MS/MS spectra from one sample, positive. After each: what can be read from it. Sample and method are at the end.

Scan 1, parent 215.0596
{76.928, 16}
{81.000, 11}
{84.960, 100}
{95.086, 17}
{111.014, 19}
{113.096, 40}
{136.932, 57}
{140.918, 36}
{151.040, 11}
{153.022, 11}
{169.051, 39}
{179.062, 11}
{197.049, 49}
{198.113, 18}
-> Losses from the precursor: H2O to 197.049. Retention time: 7.5 min.

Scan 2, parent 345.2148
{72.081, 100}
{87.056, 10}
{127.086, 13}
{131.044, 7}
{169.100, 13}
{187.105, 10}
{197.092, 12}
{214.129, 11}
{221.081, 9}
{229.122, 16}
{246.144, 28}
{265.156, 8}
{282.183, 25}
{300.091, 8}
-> Ranked ion formulas (unconfirmed): C15H29N4O5+, score 0.69. Top candidate: [M+H]+ of C15H28N4O5. Assuming C15H29N4O5+: fragments: 282.183 C14H24N3O3+, 265.156 C14H21N2O3+, 246.144 C10H20N3O4+, 197.092 C9H13N2O3+, 127.086 C6H11N2O+, 87.056 C3H7N2O+, 72.081 C4H10N+. Retention time: 7.5 min.

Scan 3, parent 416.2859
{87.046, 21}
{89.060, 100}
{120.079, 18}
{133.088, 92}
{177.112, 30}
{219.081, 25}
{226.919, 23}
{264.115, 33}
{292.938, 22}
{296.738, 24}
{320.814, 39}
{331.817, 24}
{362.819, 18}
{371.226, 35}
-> No confident match or formula. Retention time: 7.5 min.

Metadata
Species: Mus musculus
MS platform: 6545 Q-TOF LC/MS
Sample: material: bronchoalveolar lavage fluid; extract: chloroform-methanol-water (1:3:1); latitude and longitude as deposited: 40.00 N, 83.02 W; health: healthy; treatment: untreated
Dataset: Metadata upload MSV000089900 -GNPS - Untargeted metabolomics of mice BALF (treatment of ARDS with engineered EVs) (POSITIVE mode)
